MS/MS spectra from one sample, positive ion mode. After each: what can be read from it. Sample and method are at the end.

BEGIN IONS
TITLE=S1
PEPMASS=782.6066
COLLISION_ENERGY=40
55.0551 10 C4H7+
60.0817 11 C3H10N+
67.0550 21 C5H7+
79.0548 16 C6H7+
81.0704 19 C6H9+
86.0971 28 C5H12N+
93.0705 15 C7H9+
95.0859 14 C7H11+
124.9998 20 C2H6O4P+
184.0731 100
363.2888 39 C23H39O3+
391.3195 39 C25H43O3+
392.2915 13 C20H43NO4P+
420.3219 14
END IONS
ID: Ion formula probably C45H85NO7P+. Estimated probability 0.53. Eluted at 13.7 min.

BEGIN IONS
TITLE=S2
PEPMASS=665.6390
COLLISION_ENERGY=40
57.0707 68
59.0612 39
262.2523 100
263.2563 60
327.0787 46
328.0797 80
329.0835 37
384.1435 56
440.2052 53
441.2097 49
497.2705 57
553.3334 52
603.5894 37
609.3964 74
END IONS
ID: Fragments with one fitting formula: 59.0612 C2H7N2+, 57.0707 C4H9+. No formula scored well. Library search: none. Eluted at 13.7 min.

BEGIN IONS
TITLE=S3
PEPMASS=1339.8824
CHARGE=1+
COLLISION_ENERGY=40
126.0550 22 C6H8NO2+
138.0548 8 C7H8NO2+
144.0656 5 C6H10NO3+
184.0740 6
186.0754 10
204.0863 30 C8H14NO5+
264.2679 100 C18H34N+
614.6220 19
632.6348 77
712.4328 6
794.6793 10
956.7280 11 C50H102NO15+
1118.7732 17
1321.8418 7
END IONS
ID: [M+H]+ of C68H126N2O23; a weak lead is GA1 d18:1/24:0, CCCCCCCCCCCCCC=CC(O)C(COC1OC(CO)C(OC2OC(CO)C(OC3OC(CO)C(O)C(OC4OC(CO)C(O)C(O)C4O)C3NC(C)=O)C(O)C2O)C(O)C1O)NC(=O)CCCCCCCCCCCCCCCCCCCCCCC or something close to it. Likely class: Sphingolipids. Estimated probability 0.52. Eluted at 13.7 min.
Structure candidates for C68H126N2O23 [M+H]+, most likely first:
Gb4Cer d18:1/24:0, CCCCCCCCCCCCCC=CC(O)C(COC1OC(CO)C(OC2OC(CO)C(OC3OC(CO)C(O)C(OC4OC(CO)C(O)C(O)C4NC(C)=O)C3O)C(O)C2O)C(O)C1O)NC(=O)CCCCCCCCCCCCCCCCCCCCCCC, p=0.09
GA1 d18:1/24:0, CCCCCCCCCCCCCC=CC(O)C(COC1OC(CO)C(OC2OC(CO)C(OC3OC(CO)C(O)C(OC4OC(CO)C(O)C(O)C4O)C3NC(C)=O)C(O)C2O)C(O)C1O)NC(=O)CCCCCCCCCCCCCCCCCCCCCCC, p=0.03
none of these, p=0.88

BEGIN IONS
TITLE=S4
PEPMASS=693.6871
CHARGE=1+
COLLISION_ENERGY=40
59.0611 75 C2H7N2+
74.0971 86 C4H12N+
88.1126 46 C5H14N+
102.1283 51 C6H16N+
158.1387 32
166.1678 32
262.2521 100 C18H32N+
580.6354 34
END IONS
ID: Tentatively the lipid Cer 44:2;O2 (C44H85NO3, [M+NH4]+). This scan alone may not settle the call. Estimated probability 0.60. Eluted at 13.7 min.

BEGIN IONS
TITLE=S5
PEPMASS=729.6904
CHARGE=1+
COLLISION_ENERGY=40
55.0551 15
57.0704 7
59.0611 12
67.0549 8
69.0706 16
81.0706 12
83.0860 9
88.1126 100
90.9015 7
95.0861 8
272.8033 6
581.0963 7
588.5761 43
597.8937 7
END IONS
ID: Fragments with one fitting formula: 95.0861 C7H11+, 88.1126 C5H14N+, 83.0860 C6H11+, 81.0706 C6H9+, 69.0706 C5H9+, 67.0549 C5H7+, 59.0611 C2H7N2+, 57.0704 C4H9+, 55.0551 C4H7+. No formula scored well. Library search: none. Eluted at 13.7 min.

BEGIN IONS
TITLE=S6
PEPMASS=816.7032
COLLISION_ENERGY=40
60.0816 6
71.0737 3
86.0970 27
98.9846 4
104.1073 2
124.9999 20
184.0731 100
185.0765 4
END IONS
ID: Probably SM 42:1;O2, C47H95N2O6P, as [M+H]+. The selected precursor is its M+1 isotope peak. Estimated probability 0.83. The spectrum may be mixed. Eluted at 13.7 min.

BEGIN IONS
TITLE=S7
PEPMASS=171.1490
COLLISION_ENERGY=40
55.0551 6 C4H7+
72.0451 15 C3H6NO+
72.0815 6 C4H10N+
83.0861 3
89.0714 15 C3H9N2O+
100.1125 100 C6H14N+
128.1436 4 C8H18N+
171.1491 18 C9H19N2O+ precursor
END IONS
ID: C9H19N2O+; most likely C9H18N2O as [M+H]+. No structure assigned. Estimated probability 0.88. The spectrum may be mixed. Eluted at 13.7 min.

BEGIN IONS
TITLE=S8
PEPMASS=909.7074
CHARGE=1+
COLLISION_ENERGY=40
67.0551 8 C5H7+
79.0548 9 C6H7+
81.0704 24 C6H9+
82.0656 25 C5H8N+
84.0813 100 C5H10N+
86.0969 7 C5H12N+
93.0704 7 C7H9+
95.0861 13 C7H11+
128.0706 66 C6H10NO2+
130.0862 61 C6H12NO2+
139.0629 7
182.0809 58 C9H12NO3+
184.0738 6
311.1599 11 C15H23N2O5+
END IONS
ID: Ion formula probably C52H98N2O8P+. Another ion of the same compound would help confirm this. Estimated probability 0.57. Eluted at 13.7 min.

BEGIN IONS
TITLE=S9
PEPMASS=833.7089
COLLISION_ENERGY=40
60.0816 5 C3H10N+
71.0737 3
86.0970 28 C5H12N+
98.9846 4 H4O4P+
104.1074 2
124.9999 19 C2H6O4P+
184.0731 100
END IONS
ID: C47H98N2O7P+; most likely C47H97N2O7P as [M+H]+. No structure assigned. Estimated probability 0.86. Eluted at 13.8 min.

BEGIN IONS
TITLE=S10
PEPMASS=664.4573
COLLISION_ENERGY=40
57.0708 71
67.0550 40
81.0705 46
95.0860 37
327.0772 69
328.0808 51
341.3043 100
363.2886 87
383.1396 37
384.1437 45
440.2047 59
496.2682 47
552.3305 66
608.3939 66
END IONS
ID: The ion is C42H64O4P+. Likely class: Organic phosphoric acids and derivatives. The selected precursor is its M+1 isotope peak. Estimated probability 0.94. The spectrum may be mixed. Eluted at 13.8 min.

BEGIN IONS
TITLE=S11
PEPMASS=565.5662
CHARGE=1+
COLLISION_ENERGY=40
57.0708 6 C4H9+
71.0862 4
85.1020 2
95.0857 3
281.2944 28 C18H37N2+
282.2785 100 C18H36NO+
299.3048 21 C18H39N2O+
309.3261 29 C20H41N2+
310.3097 98 C20H40NO+
327.3362 29 C20H43N2O+
565.5659 19 C36H73N2O2+ precursor
END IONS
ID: Likely N-[2-(hexadecanoylamino)ethyl]octadecanamide, CCCCCCCCCCCCCCCCCC(=O)NCCNC(=O)CCCCCCCCCCCCCCC or a close isomer (C36H72N2O2, [M+H]+). Likely class: Fatty Acyls. Estimated probability 0.73. Eluted at 13.8 min.
Structure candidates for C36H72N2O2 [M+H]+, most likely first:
N-[2-(hexadecanoylamino)ethyl]octadecanamide, CCCCCCCCCCCCCCCCCC(=O)NCCNC(=O)CCCCCCCCCCCCCCC, p=0.73
none of these, p=0.27

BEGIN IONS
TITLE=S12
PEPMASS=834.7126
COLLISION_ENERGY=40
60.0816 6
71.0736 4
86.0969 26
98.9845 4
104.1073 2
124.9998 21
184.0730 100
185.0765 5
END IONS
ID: Probably SM 42:0;O3, C47H97N2O7P, as [M+H]+. The selected precursor is its M+1 isotope peak. Estimated probability 0.83. The spectrum may be mixed. Eluted at 13.8 min.

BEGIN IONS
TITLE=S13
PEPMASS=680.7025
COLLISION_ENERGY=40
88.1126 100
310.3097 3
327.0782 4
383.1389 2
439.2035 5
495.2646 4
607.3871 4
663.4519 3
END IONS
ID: Fragments with one fitting formula: 88.1126 C5H14N+. Ranked ion formulas (unconfirmed): C48H90N+ (42% of fragment height); C43H90N3O2+ (61% of fragment height). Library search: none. Eluted at 13.8 min.

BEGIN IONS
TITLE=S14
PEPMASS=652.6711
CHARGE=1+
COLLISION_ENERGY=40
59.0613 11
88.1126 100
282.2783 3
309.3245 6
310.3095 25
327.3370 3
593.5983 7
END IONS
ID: Fragments with one fitting formula: 88.1126 C5H14N+, 59.0613 C2H7N2+. Ranked ion formulas (unconfirmed): C46H86N+ (45% of fragment height); C41H86N3O2+ (93% of fragment height). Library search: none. Eluted at 13.8 min.

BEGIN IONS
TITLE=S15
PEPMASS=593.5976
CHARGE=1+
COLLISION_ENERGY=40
57.0707 4
309.3256 30 C20H41N2+
310.3097 100 C20H40NO+
327.3362 28 C20H43N2O+
338.3407 2
593.5988 12 C38H77N2O2+ precursor
END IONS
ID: Likely CCCCCCCCCCCCCCCCCC(=O)NCCNC(=O)CCCCCCCCCCCCCCCCC or a close isomer (C38H76N2O2, [M+H]+). Likely class: Fatty Acyls. Estimated probability 0.75. Eluted at 13.8 min.
Structure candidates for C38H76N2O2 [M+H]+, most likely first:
CCCCCCCCCCCCCCCCCC(=O)NCCNC(=O)CCCCCCCCCCCCCCCCC, p=0.75
none of these, p=0.25

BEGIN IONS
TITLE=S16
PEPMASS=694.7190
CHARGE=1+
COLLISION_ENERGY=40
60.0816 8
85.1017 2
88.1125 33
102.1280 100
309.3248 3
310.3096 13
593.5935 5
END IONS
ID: Fragments with one fitting formula: 102.1280 C6H16N+, 88.1125 C5H14N+, 60.0816 C3H10N+. Ranked ion formulas (unconfirmed): C49H92N+ (67% of fragment height). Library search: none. Eluted at 13.8 min.

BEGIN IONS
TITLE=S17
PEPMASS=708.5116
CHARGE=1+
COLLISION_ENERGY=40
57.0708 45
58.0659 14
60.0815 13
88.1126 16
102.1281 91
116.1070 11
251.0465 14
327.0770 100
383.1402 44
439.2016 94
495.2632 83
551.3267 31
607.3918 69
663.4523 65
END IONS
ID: Fragments with one fitting formula: 102.1281 C6H16N+, 88.1126 C5H14N+, 60.0815 C3H10N+, 58.0659 C3H8N+, 57.0708 C4H9+. No formula scored well. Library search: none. Eluted at 13.8 min.

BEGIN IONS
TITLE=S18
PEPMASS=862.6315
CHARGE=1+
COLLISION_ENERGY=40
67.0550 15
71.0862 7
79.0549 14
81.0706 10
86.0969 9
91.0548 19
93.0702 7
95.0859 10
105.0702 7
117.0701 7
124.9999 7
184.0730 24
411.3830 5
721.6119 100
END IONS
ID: The ion is C50H89NO8P+. Eluted at 13.8 min.

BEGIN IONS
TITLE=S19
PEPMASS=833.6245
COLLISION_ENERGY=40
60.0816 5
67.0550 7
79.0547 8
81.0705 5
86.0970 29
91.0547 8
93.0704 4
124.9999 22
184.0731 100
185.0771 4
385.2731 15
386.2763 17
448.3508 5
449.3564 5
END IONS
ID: The ion is C49H87NO7P+. Likely class: Glycerophospholipids. The selected precursor is its M+1 isotope peak. Estimated probability 0.95. Eluted at 13.8 min.

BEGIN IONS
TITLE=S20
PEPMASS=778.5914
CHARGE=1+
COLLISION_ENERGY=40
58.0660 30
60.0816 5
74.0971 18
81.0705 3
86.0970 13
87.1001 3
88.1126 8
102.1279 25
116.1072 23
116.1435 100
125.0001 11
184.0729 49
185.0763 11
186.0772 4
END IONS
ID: Fragments with one fitting formula: 116.1435 C7H18N+, 102.1279 C6H16N+, 88.1126 C5H14N+, 86.0970 C5H12N+, 74.0971 C4H12N+, 60.0816 C3H10N+, 58.0660 C3H8N+. No formula scored well. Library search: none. Eluted at 13.9 min.

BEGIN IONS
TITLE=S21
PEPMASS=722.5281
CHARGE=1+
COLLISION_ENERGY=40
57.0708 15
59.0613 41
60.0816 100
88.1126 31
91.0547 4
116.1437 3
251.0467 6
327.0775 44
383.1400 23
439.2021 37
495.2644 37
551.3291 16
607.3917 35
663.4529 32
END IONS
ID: Fragments with one fitting formula: 88.1126 C5H14N+, 60.0816 C3H10N+, 59.0613 C2H7N2+, 57.0708 C4H9+. No formula scored well. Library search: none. Eluted at 13.9 min.

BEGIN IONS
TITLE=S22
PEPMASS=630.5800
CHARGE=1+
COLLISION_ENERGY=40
55.0552 2 C4H7+
67.0549 3 C5H7+
70.9533 1
81.0703 2 C6H9+
88.1126 3 C5H14N+
154.9893 2
630.5782 100 C39H77NNaO3+ precursor
END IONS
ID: Probably Cer 39:1;O2, C39H77NO3, as [M+Na]+. Another ion of the same compound would help confirm this. Estimated probability 0.76. Eluted at 13.9 min.

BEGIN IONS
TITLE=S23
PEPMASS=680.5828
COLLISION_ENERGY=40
57.0706 6 C4H9+
67.0548 7 C5H7+
81.0704 6 C6H9+
88.1125 100
95.0858 6 C7H11+
327.0775 13
383.1390 7
383.3137 12
407.3132 14
439.2010 9
495.2642 10
575.5021 8 C37H67O4+
607.3915 7
663.4522 5
END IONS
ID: Ion formula probably C41H78NO6+. Estimated probability 0.80. The spectrum may be mixed. Eluted at 13.9 min.

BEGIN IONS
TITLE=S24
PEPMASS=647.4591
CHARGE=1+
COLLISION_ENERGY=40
57.0708 50 C4H9+
59.0613 9
81.0706 5 C6H9+
91.0549 10 C7H7+
95.0496 11
105.0702 6 C8H9+
119.0858 5 C9H11+
133.1013 5 C10H13+
147.1166 53 C11H15+
235.0513 39 C12H12O3P+
291.1136 32 C16H20O3P+
347.1767 20 C20H28O3P+
441.2922 7
647.4581 100 C42H64O3P+ precursor
END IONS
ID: [M+H]+ of C42H63O3P; best candidate, uncertain: Irgafos 168, CC(C)(C)c1ccc(OP(Oc2ccc(C(C)(C)C)cc2C(C)(C)C)Oc2ccc(C(C)(C)C)cc2C(C)(C)C)c(C(C)(C)C)c1. Estimated probability 0.52. Eluted at 13.9 min.
Structure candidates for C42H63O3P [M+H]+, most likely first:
Irgafos 168, CC(C)(C)c1ccc(OP(Oc2ccc(C(C)(C)C)cc2C(C)(C)C)Oc2ccc(C(C)(C)C)cc2C(C)(C)C)c(C(C)(C)C)c1, p=0.52
none of these, p=0.48

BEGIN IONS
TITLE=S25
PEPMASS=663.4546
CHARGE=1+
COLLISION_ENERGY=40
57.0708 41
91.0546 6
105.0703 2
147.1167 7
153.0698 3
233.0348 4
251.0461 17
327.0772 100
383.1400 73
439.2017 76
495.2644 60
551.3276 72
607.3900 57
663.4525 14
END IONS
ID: Fragments with one fitting formula: 147.1167 C11H15+, 91.0546 C7H7+, 57.0708 C4H9+. No formula scored well. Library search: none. Eluted at 13.9 min.

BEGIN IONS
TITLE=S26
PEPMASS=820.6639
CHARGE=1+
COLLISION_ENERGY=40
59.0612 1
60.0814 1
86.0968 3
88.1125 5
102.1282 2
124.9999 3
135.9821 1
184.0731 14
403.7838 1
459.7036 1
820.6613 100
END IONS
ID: Fragments with one fitting formula: 102.1282 C6H16N+, 88.1125 C5H14N+, 86.0968 C5H12N+, 60.0814 C3H10N+, 59.0612 C2H7N2+. No formula scored well. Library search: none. Eluted at 13.9 min.

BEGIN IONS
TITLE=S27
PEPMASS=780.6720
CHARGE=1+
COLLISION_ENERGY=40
56.0504 4
57.0708 3
67.0550 5 C5H7+
79.0548 4 C6H7+
81.0704 4 C6H9+
82.0657 14 C5H8N+
95.0860 4
96.0812 3
252.2680 7 C17H34N+
264.2679 100 C18H34N+
282.2783 5 C18H36NO+
600.6075 8 C41H78NO+
618.6163 4
780.6777 8 C47H90NO7+ precursor
END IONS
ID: Tentatively the lipid HexCer 41:1;O2 (C47H91NO8, [M+H-H2O]+). Estimated probability 0.68. Eluted at 13.9 min.

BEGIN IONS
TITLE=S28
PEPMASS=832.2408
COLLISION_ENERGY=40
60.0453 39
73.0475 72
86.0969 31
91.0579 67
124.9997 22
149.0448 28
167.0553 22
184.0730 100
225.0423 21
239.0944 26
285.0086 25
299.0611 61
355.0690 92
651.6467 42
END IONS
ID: Fragments with one fitting formula: 86.0969 C5H12N+, 60.0453 C2H6NO+. No formula scored well. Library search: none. Eluted at 13.9 min.

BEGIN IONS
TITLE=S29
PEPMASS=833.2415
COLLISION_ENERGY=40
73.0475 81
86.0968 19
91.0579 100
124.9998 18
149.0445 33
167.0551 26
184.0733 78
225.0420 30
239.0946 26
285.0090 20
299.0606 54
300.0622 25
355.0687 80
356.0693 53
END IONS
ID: Fragments with one fitting formula: 86.0968 C5H12N+. No formula scored well. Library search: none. Eluted at 13.9 min.

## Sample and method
Source: Mus musculus
Acquired on: Thermo Q Exactive Plus Orbitrap
Study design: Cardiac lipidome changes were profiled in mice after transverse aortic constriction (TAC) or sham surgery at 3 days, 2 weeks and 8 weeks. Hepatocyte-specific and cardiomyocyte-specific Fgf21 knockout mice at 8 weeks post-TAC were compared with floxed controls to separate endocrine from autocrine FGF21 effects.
Sample metadata: material: heart; time: 2 weeks post-surgery; treatment: transverse aortic constriction; genotype: Fgf21 floxed control (wild type); method: positive ion mode, reversed phase C18
Data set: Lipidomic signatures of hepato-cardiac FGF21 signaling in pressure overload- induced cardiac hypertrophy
